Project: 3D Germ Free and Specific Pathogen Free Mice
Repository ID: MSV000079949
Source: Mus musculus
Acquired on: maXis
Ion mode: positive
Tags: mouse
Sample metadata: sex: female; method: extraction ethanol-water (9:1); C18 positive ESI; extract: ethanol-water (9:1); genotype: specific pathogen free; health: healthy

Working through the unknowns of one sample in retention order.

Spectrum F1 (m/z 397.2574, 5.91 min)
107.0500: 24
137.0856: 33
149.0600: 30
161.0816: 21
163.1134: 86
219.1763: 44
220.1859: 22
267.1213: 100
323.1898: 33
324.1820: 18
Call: Fragment formulas: 267.1213 C14H19O5+, 161.0816 C7H13O4+, 149.0600 C9H9O2+, 107.0500 C7H7O+. [M+H]+ of C22H36O6; best candidate, uncertain: CC(C)(C)c1cc(CCC(=O)OCC(CO)(CO)CO)cc(C(C)(C)C)c1O. Much of the strong signal is not assigned to this ion.

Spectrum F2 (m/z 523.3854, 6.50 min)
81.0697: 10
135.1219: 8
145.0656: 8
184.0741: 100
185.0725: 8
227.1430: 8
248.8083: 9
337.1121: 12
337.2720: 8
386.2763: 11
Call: Assigned ions: 227.1430 C16H19O+, 184.0741 C5H15NO4P+, 145.0656 C10H9O+, 81.0697 C6H9+. Best ion formula, uncertain: C26H56N2O6P+.
Ranked candidates for C26H55N2O6P [M+H]+: 14% CCCCCCCCCCCCCCCC(=O)NCC(COP(=O)([O-])OCC[N+](C)(C)C)OCC; 86% not listed

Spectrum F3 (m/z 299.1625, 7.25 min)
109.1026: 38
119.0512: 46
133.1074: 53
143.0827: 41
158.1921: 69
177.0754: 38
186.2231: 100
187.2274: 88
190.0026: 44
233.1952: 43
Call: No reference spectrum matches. No confident formula.

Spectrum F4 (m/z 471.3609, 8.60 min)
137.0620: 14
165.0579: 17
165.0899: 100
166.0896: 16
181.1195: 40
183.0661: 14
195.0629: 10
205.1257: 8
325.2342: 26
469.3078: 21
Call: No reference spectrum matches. No confident formula.

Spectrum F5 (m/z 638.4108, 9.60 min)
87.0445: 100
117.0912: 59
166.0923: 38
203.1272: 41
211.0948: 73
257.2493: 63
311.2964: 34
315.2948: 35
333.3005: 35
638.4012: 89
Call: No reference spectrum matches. No confident formula. Low-mass fragments fit 117.0912 C6H13O2+, 87.0445 C4H7O2+.

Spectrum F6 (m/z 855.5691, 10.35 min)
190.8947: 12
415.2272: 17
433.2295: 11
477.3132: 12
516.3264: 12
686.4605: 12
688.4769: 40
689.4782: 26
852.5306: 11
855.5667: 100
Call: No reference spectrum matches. No confident formula.

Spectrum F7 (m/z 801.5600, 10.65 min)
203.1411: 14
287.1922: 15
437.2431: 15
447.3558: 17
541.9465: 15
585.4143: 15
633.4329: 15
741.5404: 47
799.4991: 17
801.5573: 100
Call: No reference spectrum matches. No confident formula. Losses from the precursor: C2H4O2 to 741.5404.

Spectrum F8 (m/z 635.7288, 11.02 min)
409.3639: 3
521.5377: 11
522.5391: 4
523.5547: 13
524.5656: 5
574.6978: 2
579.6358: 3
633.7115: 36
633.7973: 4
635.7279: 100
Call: Reads as inorganic or metal-containing ion.

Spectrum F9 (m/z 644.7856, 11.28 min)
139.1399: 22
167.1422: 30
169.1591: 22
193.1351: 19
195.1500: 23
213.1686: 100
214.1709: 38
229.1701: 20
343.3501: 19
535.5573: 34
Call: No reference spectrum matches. No confident formula. Low-mass fragments fit 169.1591 C11H21O+.

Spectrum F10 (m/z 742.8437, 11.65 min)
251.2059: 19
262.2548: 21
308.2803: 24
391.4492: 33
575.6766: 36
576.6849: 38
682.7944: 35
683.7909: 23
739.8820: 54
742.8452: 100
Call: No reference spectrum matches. No confident formula.
